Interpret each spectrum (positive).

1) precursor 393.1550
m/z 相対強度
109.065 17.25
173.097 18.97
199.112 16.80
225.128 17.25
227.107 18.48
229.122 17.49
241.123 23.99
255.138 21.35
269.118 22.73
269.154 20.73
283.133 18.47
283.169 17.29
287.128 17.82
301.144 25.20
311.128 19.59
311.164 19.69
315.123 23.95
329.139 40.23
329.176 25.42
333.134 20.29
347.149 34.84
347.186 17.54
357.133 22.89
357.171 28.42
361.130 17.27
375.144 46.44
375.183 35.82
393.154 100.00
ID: Likely formula C20H24O8 ([M+H]+, ion C20H25O8+). Retention 363 s.
Fragment ions: 109.065 = C7H9O+ | 173.097 = C12H13O+ | 199.112 = C14H15O+ | 225.128 = C16H17O+ | 227.107 = C15H15O2+ | 229.122 = C15H17O2+ | 241.123 = C16H17O2+ | 255.138 = C17H19O2+ | 269.118 = C17H17O3+ | 269.154 = C18H21O2+ | 283.133 = C18H19O3+ | 287.128 = C17H19O4+ | 301.144 = C18H21O4+ (C2H4O4 lost) | 311.128 = C19H19O4+ (CH6O4 lost) | 315.123 = C18H19O5+ (C2H6O3 lost) | 329.139 = C19H21O5+ (CH2O2 + H2O lost) | 333.134 = C18H21O6+ (C2H4O2 lost) | 347.149 = C19H23O6+ (CH2O2 lost) | 357.133 = C20H21O6+ (2 H2O lost) | 375.144 = C20H23O7+ (H2O lost) | 393.154 = precursor

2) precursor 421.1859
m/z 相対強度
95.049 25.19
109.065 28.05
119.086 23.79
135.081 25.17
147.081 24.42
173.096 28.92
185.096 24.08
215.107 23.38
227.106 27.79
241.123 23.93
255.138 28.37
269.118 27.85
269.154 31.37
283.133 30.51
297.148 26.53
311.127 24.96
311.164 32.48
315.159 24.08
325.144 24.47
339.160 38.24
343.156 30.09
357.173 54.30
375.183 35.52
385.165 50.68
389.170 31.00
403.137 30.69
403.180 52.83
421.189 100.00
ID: Likely formula C22H28O8 ([M+H]+, ion C22H29O8+). Retention 362 s.
Fragment ions: 95.049 = C6H7O+ | 109.065 = C7H9O+ | 119.086 = C9H11+ | 135.081 = C9H11O+ | 147.081 = C10H11O+ | 173.096 = C12H13O+ | 185.096 = C13H13O+ | 215.107 = C14H15O2+ | 227.106 = C15H15O2+ | 241.123 = C16H17O2+ | 255.138 = C17H19O2+ | 269.118 = C17H17O3+ | 269.154 = C18H21O2+ | 283.133 = C18H19O3+ | 297.148 = C19H21O3+ | 311.164 = C20H23O3+ | 315.159 = C19H23O4+ | 325.144 = C20H21O4+ (C2H8O4 lost) | 339.160 = C21H23O4+ (CH6O4 lost) | 343.156 = C20H23O5+ (C2H6O3 lost) | 385.165 = C22H25O6+ (2 H2O lost) | 421.189 = precursor

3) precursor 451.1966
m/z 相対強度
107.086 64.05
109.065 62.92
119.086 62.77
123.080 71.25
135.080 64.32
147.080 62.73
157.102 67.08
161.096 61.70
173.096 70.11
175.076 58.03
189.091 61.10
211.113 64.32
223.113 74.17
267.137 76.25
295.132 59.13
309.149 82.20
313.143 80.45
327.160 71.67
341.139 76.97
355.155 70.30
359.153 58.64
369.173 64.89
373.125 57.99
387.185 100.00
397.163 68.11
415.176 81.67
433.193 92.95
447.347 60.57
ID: Ion formula C23H31O9+; adduct and structure open. Retention 363 s.
Fragment ions: 107.086 = C8H11+ | 109.065 = C7H9O+ | 119.086 = C9H11+ | 123.080 = C8H11O+ | 135.080 = C9H11O+ | 147.080 = C10H11O+ | 157.102 = C12H13+ | 161.096 = C11H13O+ | 173.096 = C12H13O+ | 175.076 = C11H11O2+ | 189.091 = C12H13O2+ | 211.113 = C15H15O+ | 223.113 = C16H15O+ | 309.149 = C20H21O3+ | 313.143 = C19H21O4+ | 327.160 = C20H23O4+ | 341.139 = C20H21O5+ | 355.155 = C21H23O5+ (C2H8O4 lost) | 415.176 = C23H27O7+ (2 H2O lost)

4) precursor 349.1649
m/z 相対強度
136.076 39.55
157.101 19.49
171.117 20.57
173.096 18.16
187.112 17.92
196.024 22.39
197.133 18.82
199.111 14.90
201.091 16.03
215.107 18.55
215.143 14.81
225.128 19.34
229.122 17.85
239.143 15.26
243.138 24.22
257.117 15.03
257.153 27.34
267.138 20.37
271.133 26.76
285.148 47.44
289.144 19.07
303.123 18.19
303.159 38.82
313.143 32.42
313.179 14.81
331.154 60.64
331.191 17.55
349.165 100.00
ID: Likely formula C19H24O6 ([M+H]+, ion C19H25O6+). Retention 364 s.
Fragment ions: 157.101 = C12H13+ | 171.117 = C13H15+ | 173.096 = C12H13O+ | 187.112 = C13H15O+ | 197.133 = C15H17+ | 199.111 = C14H15O+ | 201.091 = C13H13O2+ | 215.107 = C14H15O2+ | 215.143 = C15H19O+ | 225.128 = C16H17O+ | 229.122 = C15H17O2+ | 239.143 = C17H19O+ | 243.138 = C16H19O2+ | 257.153 = C17H21O2+ (C2H4O4 lost) | 267.138 = C18H19O2+ (CH6O4 lost) | 271.133 = C17H19O3+ (C2H6O3 lost) | 285.148 = C18H21O3+ (CH2O2 + H2O lost) | 289.144 = C17H21O4+ (C2H4O2 lost) | 303.123 = C17H19O5+ (C2H6O lost) | 303.159 = C18H23O4+ (CH2O2 lost) | 313.143 = C19H21O4+ (2 H2O lost) | 331.154 = C19H23O5+ (H2O lost) | 349.165 = precursor

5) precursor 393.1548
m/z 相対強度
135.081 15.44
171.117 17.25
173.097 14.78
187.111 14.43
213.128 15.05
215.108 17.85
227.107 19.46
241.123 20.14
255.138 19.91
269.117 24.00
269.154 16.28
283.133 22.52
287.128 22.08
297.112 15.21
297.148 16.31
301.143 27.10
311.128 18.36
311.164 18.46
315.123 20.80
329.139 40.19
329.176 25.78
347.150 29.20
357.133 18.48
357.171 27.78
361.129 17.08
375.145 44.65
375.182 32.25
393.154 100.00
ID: Likely formula C20H24O8 ([M+H]+, ion C20H25O8+). Retention 351 s.
Fragment ions: 135.081 = C9H11O+ | 171.117 = C13H15+ | 173.097 = C12H13O+ | 187.111 = C13H15O+ | 213.128 = C15H17O+ | 215.108 = C14H15O2+ | 227.107 = C15H15O2+ | 241.123 = C16H17O2+ | 255.138 = C17H19O2+ | 269.117 = C17H17O3+ | 269.154 = C18H21O2+ | 283.133 = C18H19O3+ | 287.128 = C17H19O4+ | 297.112 = C18H17O4+ (C2H8O4 lost) | 297.148 = C19H21O3+ (CH4O5 lost) | 301.143 = C18H21O4+ (C2H4O4 lost) | 311.128 = C19H19O4+ (CH6O4 lost) | 315.123 = C18H19O5+ (C2H6O3 lost) | 329.139 = C19H21O5+ (CH2O2 + H2O lost) | 347.150 = C19H23O6+ (CH2O2 lost) | 357.133 = C20H21O6+ (2 H2O lost) | 361.129 = C19H21O7+ (CH4O lost) | 375.145 = C20H23O7+ (H2O lost) | 393.154 = precursor

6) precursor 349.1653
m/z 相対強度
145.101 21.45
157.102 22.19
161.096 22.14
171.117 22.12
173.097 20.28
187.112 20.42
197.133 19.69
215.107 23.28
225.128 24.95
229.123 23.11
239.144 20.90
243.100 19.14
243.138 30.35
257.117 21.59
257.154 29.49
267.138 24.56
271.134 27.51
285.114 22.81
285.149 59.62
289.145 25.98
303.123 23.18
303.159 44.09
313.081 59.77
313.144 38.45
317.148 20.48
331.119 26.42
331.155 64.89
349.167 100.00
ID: Precursor loses H2O to 331.155, 2 H2O to 313.144, CH2O2 to 303.159, CH2O2 + H2O to 285.149. By mass alone: 171.117 C13H15+, 157.102 C12H13+, 145.101 C11H13+. Retention 352 s.

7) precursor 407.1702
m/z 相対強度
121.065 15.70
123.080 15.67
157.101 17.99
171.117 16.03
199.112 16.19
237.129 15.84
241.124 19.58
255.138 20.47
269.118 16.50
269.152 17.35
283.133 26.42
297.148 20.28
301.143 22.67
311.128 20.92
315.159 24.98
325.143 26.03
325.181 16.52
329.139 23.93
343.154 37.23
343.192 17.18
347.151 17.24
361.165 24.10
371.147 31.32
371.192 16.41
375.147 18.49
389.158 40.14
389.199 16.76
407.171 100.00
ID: Likely formula C21H26O8 ([M+H]+, ion C21H27O8+). Retention 365 s.
Fragment ions: 121.065 = C8H9O+ | 123.080 = C8H11O+ | 157.101 = C12H13+ | 171.117 = C13H15+ | 199.112 = C14H15O+ | 237.129 = C17H17O+ | 241.124 = C16H17O2+ | 255.138 = C17H19O2+ | 269.118 = C17H17O3+ | 283.133 = C18H19O3+ | 297.148 = C19H21O3+ | 301.143 = C18H21O4+ | 311.128 = C19H19O4+ (C2H8O4 lost) | 315.159 = C19H23O4+ (C2H4O4 lost) | 325.143 = C20H21O4+ (CH6O4 lost) | 329.139 = C19H21O5+ (C2H6O3 lost) | 343.154 = C20H23O5+ (CH2O2 + H2O lost) | 361.165 = C20H25O6+ (CH2O2 lost) | 407.171 = precursor

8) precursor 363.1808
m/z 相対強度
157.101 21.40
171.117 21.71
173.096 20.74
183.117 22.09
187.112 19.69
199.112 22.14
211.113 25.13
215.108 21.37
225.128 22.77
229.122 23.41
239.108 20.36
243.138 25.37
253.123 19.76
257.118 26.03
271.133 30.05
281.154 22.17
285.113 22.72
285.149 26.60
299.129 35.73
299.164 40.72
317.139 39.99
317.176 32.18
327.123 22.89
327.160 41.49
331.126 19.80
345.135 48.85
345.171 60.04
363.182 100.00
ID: Likely formula C20H26O6 ([M+H]+, ion C20H27O6+). Retention 351 s.
Fragment ions: 157.101 = C12H13+ | 171.117 = C13H15+ | 173.096 = C12H13O+ | 183.117 = C14H15+ | 187.112 = C13H15O+ | 199.112 = C14H15O+ | 211.113 = C15H15O+ | 215.108 = C14H15O2+ | 225.128 = C16H17O+ | 229.122 = C15H17O2+ | 243.138 = C16H19O2+ | 253.123 = C17H17O2+ | 257.118 = C16H17O3+ | 271.133 = C17H19O3+ (C3H8O3 lost) | 281.154 = C19H21O2+ (CH6O4 lost) | 285.113 = C17H17O4+ (C3H10O2 lost) | 285.149 = C18H21O3+ (C2H6O3 lost) | 299.129 = C18H19O4+ (C2H8O2 lost) | 299.164 = C19H23O3+ (CH2O2 + H2O lost) | 317.139 = C18H21O5+ (C2H6O lost) | 317.176 = C19H25O4+ (CH2O2 lost) | 327.160 = C20H23O4+ (2 H2O lost) | 345.171 = C20H25O5+ (H2O lost) | 363.182 = precursor

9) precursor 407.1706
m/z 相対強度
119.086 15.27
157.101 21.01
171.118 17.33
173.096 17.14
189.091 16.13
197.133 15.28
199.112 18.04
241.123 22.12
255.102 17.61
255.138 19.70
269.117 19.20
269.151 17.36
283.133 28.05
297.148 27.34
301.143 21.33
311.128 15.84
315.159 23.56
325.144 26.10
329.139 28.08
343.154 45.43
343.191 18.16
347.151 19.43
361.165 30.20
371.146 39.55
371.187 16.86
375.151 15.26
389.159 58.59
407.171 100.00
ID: Likely formula C21H26O8 ([M+H]+, ion C21H27O8+). Retention 352 s.
Fragment ions: 119.086 = C9H11+ | 157.101 = C12H13+ | 171.118 = C13H15+ | 173.096 = C12H13O+ | 189.091 = C12H13O2+ | 197.133 = C15H17+ | 199.112 = C14H15O+ | 241.123 = C16H17O2+ | 255.102 = C16H15O3+ | 255.138 = C17H19O2+ | 269.117 = C17H17O3+ | 283.133 = C18H19O3+ | 297.148 = C19H21O3+ | 301.143 = C18H21O4+ | 311.128 = C19H19O4+ (C2H8O4 lost) | 315.159 = C19H23O4+ (C2H4O4 lost) | 325.144 = C20H21O4+ (CH6O4 lost) | 329.139 = C19H21O5+ (C2H6O3 lost) | 343.154 = C20H23O5+ (CH2O2 + H2O lost) | 361.165 = C20H25O6+ (CH2O2 lost) | 389.159 = C21H25O7+ (H2O lost) | 407.171 = precursor

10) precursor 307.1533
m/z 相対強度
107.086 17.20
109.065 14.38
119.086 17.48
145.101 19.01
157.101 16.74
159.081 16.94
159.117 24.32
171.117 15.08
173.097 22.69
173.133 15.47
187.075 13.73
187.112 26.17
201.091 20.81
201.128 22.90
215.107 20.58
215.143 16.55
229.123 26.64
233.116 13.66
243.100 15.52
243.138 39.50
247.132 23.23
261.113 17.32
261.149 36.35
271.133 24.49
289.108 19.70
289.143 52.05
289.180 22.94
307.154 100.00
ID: Likely formula C17H22O5 ([M+H]+, ion C17H23O5+). Retention 368 s.
Fragment ions: 107.086 = C8H11+ | 109.065 = C7H9O+ | 119.086 = C9H11+ | 145.101 = C11H13+ | 157.101 = C12H13+ | 159.081 = C11H11O+ | 159.117 = C12H15+ | 171.117 = C13H15+ | 173.097 = C12H13O+ | 173.133 = C13H17+ | 187.075 = C12H11O2+ | 187.112 = C13H15O+ | 201.091 = C13H13O2+ | 201.128 = C14H17O+ | 215.107 = C14H15O2+ (C3H8O3 lost) | 215.143 = C15H19O+ (C2H4O4 lost) | 229.123 = C15H17O2+ (C2H6O3 lost) | 243.138 = C16H19O2+ (CH2O2 + H2O lost) | 261.113 = C15H17O4+ (C2H6O lost) | 261.149 = C16H21O3+ (CH2O2 lost) | 271.133 = C17H19O3+ (2 H2O lost) | 289.143 = C17H21O4+ (H2O lost) | 307.154 = precursor

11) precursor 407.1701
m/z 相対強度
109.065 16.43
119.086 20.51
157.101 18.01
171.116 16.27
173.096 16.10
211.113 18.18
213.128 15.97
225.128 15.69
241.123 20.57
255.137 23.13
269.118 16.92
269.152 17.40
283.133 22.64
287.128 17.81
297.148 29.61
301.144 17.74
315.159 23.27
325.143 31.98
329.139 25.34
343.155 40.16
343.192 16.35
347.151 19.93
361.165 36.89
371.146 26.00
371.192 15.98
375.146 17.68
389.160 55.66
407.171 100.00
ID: Likely formula C21H26O8 ([M+H]+, ion C21H27O8+). Retention 358 s.
Fragment ions: 109.065 = C7H9O+ | 119.086 = C9H11+ | 157.101 = C12H13+ | 171.116 = C13H15+ | 173.096 = C12H13O+ | 213.128 = C15H17O+ | 225.128 = C16H17O+ | 241.123 = C16H17O2+ | 255.137 = C17H19O2+ | 269.118 = C17H17O3+ | 283.133 = C18H19O3+ | 287.128 = C17H19O4+ | 297.148 = C19H21O3+ | 301.144 = C18H21O4+ | 315.159 = C19H23O4+ (C2H4O4 lost) | 325.143 = C20H21O4+ (CH6O4 lost) | 329.139 = C19H21O5+ (C2H6O3 lost) | 343.155 = C20H23O5+ (CH2O2 + H2O lost) | 361.165 = C20H25O6+ (CH2O2 lost) | 389.160 = C21H25O7+ (H2O lost) | 407.171 = precursor

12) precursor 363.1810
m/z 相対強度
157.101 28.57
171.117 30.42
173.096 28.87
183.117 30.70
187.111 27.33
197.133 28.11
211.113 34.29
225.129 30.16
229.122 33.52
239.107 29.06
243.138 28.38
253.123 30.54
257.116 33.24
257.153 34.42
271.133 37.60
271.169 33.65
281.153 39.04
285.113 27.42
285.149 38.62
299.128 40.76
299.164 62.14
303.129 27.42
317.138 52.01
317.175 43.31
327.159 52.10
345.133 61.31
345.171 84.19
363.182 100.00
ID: Likely formula C20H26O6 ([M+H]+, ion C20H27O6+). Retention 356 s.
Fragment ions: 157.101 = C12H13+ | 171.117 = C13H15+ | 173.096 = C12H13O+ | 183.117 = C14H15+ | 187.111 = C13H15O+ | 197.133 = C15H17+ | 211.113 = C15H15O+ | 229.122 = C15H17O2+ | 243.138 = C16H19O2+ | 253.123 = C17H17O2+ | 257.153 = C17H21O2+ | 271.133 = C17H19O3+ (C3H8O3 lost) | 271.169 = C18H23O2+ (C2H4O4 lost) | 281.153 = C19H21O2+ (CH6O4 lost) | 285.113 = C17H17O4+ (C3H10O2 lost) | 285.149 = C18H21O3+ (C2H6O3 lost) | 299.128 = C18H19O4+ (C2H8O2 lost) | 299.164 = C19H23O3+ (CH2O2 + H2O lost) | 317.138 = C18H21O5+ (C2H6O lost) | 317.175 = C19H25O4+ (CH2O2 lost) | 327.159 = C20H23O4+ (2 H2O lost) | 345.171 = C20H25O5+ (H2O lost) | 363.182 = precursor

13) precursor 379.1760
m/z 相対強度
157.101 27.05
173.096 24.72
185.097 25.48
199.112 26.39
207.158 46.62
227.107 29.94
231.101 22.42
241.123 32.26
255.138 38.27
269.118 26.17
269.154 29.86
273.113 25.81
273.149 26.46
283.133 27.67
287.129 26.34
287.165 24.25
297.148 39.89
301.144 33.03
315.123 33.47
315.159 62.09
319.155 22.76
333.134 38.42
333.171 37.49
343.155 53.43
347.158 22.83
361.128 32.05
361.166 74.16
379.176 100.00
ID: Likely formula C20H26O7 ([M+H]+, ion C20H27O7+). Retention 347 s.
Fragment ions: 157.101 = C12H13+ | 173.096 = C12H13O+ | 185.097 = C13H13O+ | 199.112 = C14H15O+ | 227.107 = C15H15O2+ | 231.101 = C14H15O3+ | 241.123 = C16H17O2+ | 255.138 = C17H19O2+ | 269.118 = C17H17O3+ | 269.154 = C18H21O2+ | 273.113 = C16H17O4+ | 273.149 = C17H21O3+ | 283.133 = C18H19O3+ (C2H8O4 lost) | 287.129 = C17H19O4+ (C3H8O3 lost) | 287.165 = C18H23O3+ (C2H4O4 lost) | 297.148 = C19H21O3+ (CH6O4 lost) | 301.144 = C18H21O4+ (C2H6O3 lost) | 315.123 = C18H19O5+ (C2H8O2 lost) | 315.159 = C19H23O4+ (CH2O2 + H2O lost) | 319.155 = C18H23O5+ (C2H4O2 lost) | 333.134 = C18H21O6+ (C2H6O lost) | 333.171 = C19H25O5+ (CH2O2 lost) | 343.155 = C20H23O5+ (2 H2O lost) | 361.166 = C20H25O6+ (H2O lost) | 379.176 = precursor

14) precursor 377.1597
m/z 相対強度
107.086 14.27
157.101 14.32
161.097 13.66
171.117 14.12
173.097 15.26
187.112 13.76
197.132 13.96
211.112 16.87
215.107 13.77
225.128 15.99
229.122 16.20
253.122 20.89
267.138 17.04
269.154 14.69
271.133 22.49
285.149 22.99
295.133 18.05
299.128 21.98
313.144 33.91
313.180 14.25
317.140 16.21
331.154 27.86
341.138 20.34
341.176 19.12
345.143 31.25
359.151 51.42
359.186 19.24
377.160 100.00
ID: Ion formula C20H25O7+; adduct and structure open. Retention 360 s.
Fragment ions: 107.086 = C8H11+ | 157.101 = C12H13+ | 161.097 = C11H13O+ | 171.117 = C13H15+ | 173.097 = C12H13O+ | 187.112 = C13H15O+ | 197.132 = C15H17+ | 211.112 = C15H15O+ | 215.107 = C14H15O2+ | 225.128 = C16H17O+ | 229.122 = C15H17O2+ | 253.122 = C17H17O2+ | 267.138 = C18H19O2+ | 269.154 = C18H21O2+ | 271.133 = C17H19O3+ | 285.149 = C18H21O3+ (C2H4O4 lost) | 295.133 = C19H19O3+ (CH6O4 lost) | 299.128 = C18H19O4+ (C2H6O3 lost) | 313.144 = C19H21O4+ (CH2O2 + H2O lost) | 331.154 = C19H23O5+ (CH2O2 lost) | 341.138 = C20H21O5+ (2 H2O lost) | 377.160 = precursor

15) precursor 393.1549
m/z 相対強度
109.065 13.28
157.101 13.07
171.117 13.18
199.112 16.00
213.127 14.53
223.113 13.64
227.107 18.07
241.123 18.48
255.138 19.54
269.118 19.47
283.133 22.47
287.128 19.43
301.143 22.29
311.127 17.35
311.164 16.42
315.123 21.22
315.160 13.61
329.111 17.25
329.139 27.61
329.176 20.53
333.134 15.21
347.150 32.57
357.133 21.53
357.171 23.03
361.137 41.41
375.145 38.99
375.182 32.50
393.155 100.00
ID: Likely formula C20H24O8 ([M+H]+, ion C20H25O8+). Retention 346 s.
Fragment ions: 109.065 = C7H9O+ | 157.101 = C12H13+ | 171.117 = C13H15+ | 199.112 = C14H15O+ | 213.127 = C15H17O+ | 223.113 = C16H15O+ | 227.107 = C15H15O2+ | 241.123 = C16H17O2+ | 255.138 = C17H19O2+ | 269.118 = C17H17O3+ | 283.133 = C18H19O3+ | 287.128 = C17H19O4+ | 301.143 = C18H21O4+ (C2H4O4 lost) | 311.127 = C19H19O4+ (CH6O4 lost) | 315.123 = C18H19O5+ (C2H6O3 lost) | 315.160 = C19H23O4+ (CH2O4 lost) | 329.139 = C19H21O5+ (CH2O2 + H2O lost) | 333.134 = C18H21O6+ (C2H4O2 lost) | 347.150 = C19H23O6+ (CH2O2 lost) | 357.133 = C20H21O6+ (2 H2O lost) | 375.145 = C20H23O7+ (H2O lost) | 393.155 = precursor
Possible structures for C20H24O8 [M+H]+ (probability): CC1=CC(=O)C(O)C2(C)C1CC1OC(=O)C(C)C(CC(=O)O)C13COC(=O)C23: 0.15 | CC1C(=O)OC2CC34C5CC(C(C)(C)C)C36CC(=O)OC6OC4(C(=O)O5)C21O: 0.11 | CC1C(=O)OC2C1C13OC4OC(=O)CC45C(C(C)(C)C)CC(OC1=O)C35C2O: 0.05 | not listed: 0.69

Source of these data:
Source given for the study: environmental samples
Instrument: Q-Exactive
Preparation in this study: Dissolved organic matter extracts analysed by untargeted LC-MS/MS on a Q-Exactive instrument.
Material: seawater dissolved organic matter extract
Method: Q-Exactive LC-MS/MS
Title: DOM Scripps Pier - 02162016
Accession: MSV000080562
